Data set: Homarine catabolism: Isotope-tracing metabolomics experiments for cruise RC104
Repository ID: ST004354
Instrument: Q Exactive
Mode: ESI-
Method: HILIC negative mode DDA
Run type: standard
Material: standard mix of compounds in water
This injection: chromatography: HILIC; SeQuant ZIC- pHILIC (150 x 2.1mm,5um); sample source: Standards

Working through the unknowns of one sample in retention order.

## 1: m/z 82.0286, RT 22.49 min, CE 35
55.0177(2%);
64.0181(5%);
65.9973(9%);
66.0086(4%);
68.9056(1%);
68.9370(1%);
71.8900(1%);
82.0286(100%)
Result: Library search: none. No formula scored well. Neutral losses: H2O to 64.0181, HCN to 55.0177. Low-mass fragments fit 64.0181 C4H2N-.

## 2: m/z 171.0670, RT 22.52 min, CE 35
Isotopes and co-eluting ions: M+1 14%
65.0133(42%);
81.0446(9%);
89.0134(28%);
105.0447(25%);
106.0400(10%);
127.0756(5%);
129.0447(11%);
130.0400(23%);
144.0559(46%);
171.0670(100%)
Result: Ion formula probably C9H7N4-. The call may need more than this one scan. Estimated probability 0.68.
Annotated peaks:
65.0133 C3HN2-
105.0447 C6H5N2- (loss of C3H2N2)
106.0400 C5H4N3- (loss of C4H3N)
129.0447 C8H5N2- (loss of CH2N2)
130.0400 C7H4N3- (loss of C2H3N)
144.0559 C8H6N3- (loss of HCN)
171.0670 C9H7N4- (precursor)
Ranked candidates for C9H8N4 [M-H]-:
2-(2-phenylhydrazinyl)propanedinitrile, N#CC(C#N)NNc1ccccc1 0.13
CC(CC(C#N)C#N)C(C#N)C#N (in silico) 0.04
2-ethylpropane-1,1,3,3-tetracarbonitrile, CCC(C(C#N)C#N)C(C#N)C#N 0.04
not listed 0.79

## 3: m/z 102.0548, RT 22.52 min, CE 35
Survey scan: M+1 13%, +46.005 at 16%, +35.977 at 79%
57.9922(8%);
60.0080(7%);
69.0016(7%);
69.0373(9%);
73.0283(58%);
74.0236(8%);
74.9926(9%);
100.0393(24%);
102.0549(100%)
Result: Ion C4H8NO2-, likely [M-H]- of C4H9NO2; structure open. Estimated probability 0.79.
Annotated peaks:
57.9922 CNO2- (loss of C3H8)
60.0080 CH2NO2- (loss of C3H6)
73.0283 C3H5O2- (loss of CH3N)
74.0236 C2H4NO2- (loss of C2H4)
102.0549 C4H8NO2- (precursor)

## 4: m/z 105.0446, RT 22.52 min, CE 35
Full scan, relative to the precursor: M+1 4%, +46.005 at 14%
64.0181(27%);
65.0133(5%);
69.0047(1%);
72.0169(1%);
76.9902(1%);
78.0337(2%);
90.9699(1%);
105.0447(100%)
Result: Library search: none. No formula scored well. Low-mass fragments fit 78.0337 C5H4N-, 64.0181 C4H2N-.

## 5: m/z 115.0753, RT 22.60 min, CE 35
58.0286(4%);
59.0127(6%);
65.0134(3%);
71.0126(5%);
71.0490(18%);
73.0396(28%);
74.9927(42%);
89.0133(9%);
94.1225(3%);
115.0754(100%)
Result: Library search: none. No formula scored well. Low-mass fragments fit 73.0396 C2H5N2O-, 71.0490 C4H7O-, 71.0126 C3H3O2-, 59.0127 C2H3O2-. The spectrum may be mixed.

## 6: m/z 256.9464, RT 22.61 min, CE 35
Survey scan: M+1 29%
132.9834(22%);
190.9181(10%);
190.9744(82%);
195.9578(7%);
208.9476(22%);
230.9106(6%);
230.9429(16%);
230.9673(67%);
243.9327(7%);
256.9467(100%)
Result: Likely inorganic or metal-containing ion. Estimated probability 0.80.

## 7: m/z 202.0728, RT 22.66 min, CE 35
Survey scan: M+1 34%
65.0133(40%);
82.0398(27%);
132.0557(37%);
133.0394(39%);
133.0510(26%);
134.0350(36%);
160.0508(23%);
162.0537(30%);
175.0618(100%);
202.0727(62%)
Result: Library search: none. No formula scored well. Low-mass fragments fit 132.0557 C7H6N3-, 82.0398 C3H4N3-.

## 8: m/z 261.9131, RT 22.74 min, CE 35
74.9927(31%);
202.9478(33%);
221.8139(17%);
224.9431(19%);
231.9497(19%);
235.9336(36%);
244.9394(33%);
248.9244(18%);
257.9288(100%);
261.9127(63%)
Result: Likely inorganic or metal-containing ion. Estimated probability 0.80.

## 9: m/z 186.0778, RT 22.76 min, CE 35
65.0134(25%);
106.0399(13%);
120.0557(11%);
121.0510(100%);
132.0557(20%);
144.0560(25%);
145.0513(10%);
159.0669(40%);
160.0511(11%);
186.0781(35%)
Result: Ion C9H8N5-, likely [M-H]- of C9H9N5; structure open. This scan alone may not settle the call. Estimated probability 0.88.
Annotated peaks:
65.0134 C3HN2-
106.0399 C5H4N3- (loss of C4H4N2)
120.0557 C6H6N3- (loss of C3H2N2)
121.0510 C5H5N4- (loss of C4H3N)
132.0557 C7H6N3- (loss of C2H2N2)
144.0560 C8H6N3- (loss of CH2N2)
145.0513 C7H5N4- (loss of C2H3N)
186.0781 C9H8N5- (precursor)

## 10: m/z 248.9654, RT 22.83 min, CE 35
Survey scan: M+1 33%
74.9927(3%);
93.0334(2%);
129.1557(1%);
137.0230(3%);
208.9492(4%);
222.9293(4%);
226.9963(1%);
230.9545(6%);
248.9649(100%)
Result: Likely inorganic or metal-containing ion. Estimated probability 0.80.

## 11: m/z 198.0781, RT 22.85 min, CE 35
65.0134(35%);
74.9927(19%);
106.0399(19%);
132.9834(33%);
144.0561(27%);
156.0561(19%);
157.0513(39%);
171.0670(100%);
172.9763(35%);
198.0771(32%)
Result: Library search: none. No formula scored well. Low-mass fragments fit 106.0399 C5H4N3-.

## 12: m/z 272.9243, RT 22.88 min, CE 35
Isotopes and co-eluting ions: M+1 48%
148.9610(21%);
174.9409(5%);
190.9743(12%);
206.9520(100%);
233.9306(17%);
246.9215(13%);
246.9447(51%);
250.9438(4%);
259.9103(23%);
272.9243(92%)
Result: Likely inorganic or metal-containing ion. Estimated probability 0.80.

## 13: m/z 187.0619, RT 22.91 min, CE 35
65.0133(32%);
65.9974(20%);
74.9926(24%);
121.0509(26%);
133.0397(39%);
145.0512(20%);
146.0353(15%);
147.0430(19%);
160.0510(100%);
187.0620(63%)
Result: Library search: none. No formula scored well. Low-mass fragments fit 121.0509 C5H5N4-.

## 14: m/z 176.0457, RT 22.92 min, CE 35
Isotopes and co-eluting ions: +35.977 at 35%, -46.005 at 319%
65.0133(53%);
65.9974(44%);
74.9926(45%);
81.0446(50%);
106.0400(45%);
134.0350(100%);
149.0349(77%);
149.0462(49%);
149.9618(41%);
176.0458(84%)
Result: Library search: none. No formula scored well. Low-mass fragments fit 106.0400 C5H4N3-, 81.0446 C4H5N2-.

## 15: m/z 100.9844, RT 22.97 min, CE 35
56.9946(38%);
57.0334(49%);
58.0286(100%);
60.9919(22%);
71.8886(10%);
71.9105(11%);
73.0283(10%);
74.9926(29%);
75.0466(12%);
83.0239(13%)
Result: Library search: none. No formula scored well. Neutral losses: CO2 to 56.9946. The spectrum may be mixed.

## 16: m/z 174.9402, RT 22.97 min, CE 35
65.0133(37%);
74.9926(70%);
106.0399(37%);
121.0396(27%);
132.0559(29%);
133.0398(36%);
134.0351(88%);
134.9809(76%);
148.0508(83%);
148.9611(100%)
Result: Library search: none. No formula scored well. The spectrum may be mixed.

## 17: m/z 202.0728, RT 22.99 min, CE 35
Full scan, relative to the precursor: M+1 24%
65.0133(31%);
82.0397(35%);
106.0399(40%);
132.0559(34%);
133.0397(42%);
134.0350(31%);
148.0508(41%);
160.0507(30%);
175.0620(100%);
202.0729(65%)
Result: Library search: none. No formula scored well. Low-mass fragments fit 106.0399 C5H4N3-, 82.0397 C3H4N3-.

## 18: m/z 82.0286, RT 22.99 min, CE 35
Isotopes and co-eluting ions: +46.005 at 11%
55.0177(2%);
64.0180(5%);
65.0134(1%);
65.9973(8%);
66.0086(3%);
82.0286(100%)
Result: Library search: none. No formula scored well. Neutral losses: H2O to 64.0180, HCN to 55.0177. Low-mass fragments fit 64.0180 C4H2N-.

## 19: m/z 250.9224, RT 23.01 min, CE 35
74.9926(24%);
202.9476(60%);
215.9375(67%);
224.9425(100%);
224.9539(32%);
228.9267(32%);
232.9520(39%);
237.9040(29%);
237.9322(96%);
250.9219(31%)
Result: Likely inorganic or metal-containing ion. Estimated probability 0.80.

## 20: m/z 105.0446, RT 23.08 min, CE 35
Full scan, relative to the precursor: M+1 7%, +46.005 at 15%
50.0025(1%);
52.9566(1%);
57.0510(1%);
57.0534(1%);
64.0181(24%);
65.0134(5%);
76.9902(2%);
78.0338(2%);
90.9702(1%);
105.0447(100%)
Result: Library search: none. No formula scored well. Neutral losses: HCN to 78.0338. Low-mass fragments fit 78.0338 C5H4N-, 64.0181 C4H2N-.

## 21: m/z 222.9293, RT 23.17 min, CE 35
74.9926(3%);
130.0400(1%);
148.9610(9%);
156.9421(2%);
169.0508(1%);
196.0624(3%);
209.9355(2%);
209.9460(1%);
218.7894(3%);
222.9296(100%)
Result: Likely inorganic or metal-containing ion. This scan alone may not settle the call. Estimated probability 0.78.

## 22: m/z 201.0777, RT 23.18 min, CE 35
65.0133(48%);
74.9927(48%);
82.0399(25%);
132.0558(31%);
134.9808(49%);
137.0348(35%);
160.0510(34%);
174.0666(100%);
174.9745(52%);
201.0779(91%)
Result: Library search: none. No formula scored well. Low-mass fragments fit 82.0399 C3H4N3-.

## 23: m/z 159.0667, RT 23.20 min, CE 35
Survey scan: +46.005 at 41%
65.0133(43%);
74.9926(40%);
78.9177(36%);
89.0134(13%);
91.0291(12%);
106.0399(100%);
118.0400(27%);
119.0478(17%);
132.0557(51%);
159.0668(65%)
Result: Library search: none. No formula scored well. Low-mass fragments fit 132.0557 C7H6N3-, 118.0400 C6H4N3-, 106.0399 C5H4N3-, 91.0291 C5H3N2-.

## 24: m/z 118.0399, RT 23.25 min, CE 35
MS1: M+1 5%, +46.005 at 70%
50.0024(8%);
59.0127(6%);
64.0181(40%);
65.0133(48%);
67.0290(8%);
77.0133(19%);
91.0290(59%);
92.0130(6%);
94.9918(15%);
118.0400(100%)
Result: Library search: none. No formula scored well. Neutral losses: HCN to 91.0290. Low-mass fragments fit 91.0290 C5H3N2-, 64.0181 C4H2N-.

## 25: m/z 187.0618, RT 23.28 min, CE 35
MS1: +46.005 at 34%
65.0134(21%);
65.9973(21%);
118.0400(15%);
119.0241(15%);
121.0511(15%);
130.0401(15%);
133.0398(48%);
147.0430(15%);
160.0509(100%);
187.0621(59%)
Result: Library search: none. No formula scored well. Low-mass fragments fit 130.0401 C7H4N3-, 121.0511 C5H5N4-, 118.0400 C6H4N3-.

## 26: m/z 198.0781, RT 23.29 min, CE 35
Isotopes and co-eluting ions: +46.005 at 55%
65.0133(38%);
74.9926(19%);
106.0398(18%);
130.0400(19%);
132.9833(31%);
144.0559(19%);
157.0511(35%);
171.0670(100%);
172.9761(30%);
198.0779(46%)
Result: Ion formula probably C10H8N5-. Another ion of the same compound would help confirm this.

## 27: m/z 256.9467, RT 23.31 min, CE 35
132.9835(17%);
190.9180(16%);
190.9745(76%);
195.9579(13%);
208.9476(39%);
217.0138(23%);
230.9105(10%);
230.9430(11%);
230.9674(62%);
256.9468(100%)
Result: Likely inorganic or metal-containing ion. Estimated probability 0.80.

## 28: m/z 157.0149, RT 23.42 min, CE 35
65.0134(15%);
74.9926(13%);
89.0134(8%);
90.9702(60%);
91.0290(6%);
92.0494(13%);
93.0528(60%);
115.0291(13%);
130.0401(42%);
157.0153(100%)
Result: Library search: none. No formula scored well. Low-mass fragments fit 92.0494 C6H6N-, 91.0290 C5H3N2-. The spectrum may be mixed.

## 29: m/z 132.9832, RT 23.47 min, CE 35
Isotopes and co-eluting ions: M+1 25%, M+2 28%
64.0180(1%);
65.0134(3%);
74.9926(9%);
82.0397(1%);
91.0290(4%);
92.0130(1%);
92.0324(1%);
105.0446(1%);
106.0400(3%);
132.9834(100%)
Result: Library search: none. No formula scored well.

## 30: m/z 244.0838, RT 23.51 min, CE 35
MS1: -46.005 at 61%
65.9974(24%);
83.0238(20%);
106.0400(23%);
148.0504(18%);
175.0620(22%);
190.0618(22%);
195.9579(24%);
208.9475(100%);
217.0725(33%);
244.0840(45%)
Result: Ion formula probably C11H10N5O2-.

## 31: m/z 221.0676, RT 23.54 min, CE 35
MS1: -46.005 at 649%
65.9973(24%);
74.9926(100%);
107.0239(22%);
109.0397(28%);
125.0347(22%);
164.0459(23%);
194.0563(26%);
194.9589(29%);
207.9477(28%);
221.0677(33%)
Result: Ion formula probably C8H13O7-. Another ion of the same compound would help confirm this. Some main peaks are unassigned, so the spectrum may be mixed.

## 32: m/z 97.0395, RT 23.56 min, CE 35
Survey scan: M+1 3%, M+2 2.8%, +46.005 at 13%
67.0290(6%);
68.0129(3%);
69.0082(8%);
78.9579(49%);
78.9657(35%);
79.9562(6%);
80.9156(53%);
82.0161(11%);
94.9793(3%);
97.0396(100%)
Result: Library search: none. No formula scored well. Neutral losses: C2H4 to 69.0082, CH2O to 67.0290. Low-mass fragments fit 69.0082 C2HN2O-, 68.0129 C3H2NO-, 67.0290 C3H3N2-.

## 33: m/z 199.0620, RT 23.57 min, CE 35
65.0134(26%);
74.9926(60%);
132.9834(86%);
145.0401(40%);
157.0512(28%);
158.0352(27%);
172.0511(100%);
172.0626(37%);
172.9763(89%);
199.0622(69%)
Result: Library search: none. No formula scored well.

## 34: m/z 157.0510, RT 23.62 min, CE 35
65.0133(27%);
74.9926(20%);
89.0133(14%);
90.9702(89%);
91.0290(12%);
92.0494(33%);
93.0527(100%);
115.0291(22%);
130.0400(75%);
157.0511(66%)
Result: Ion formula probably C7H9O4-. Another ion of the same compound would help confirm this. Some main peaks are unassigned, so the spectrum may be mixed. The spectrum may be mixed.
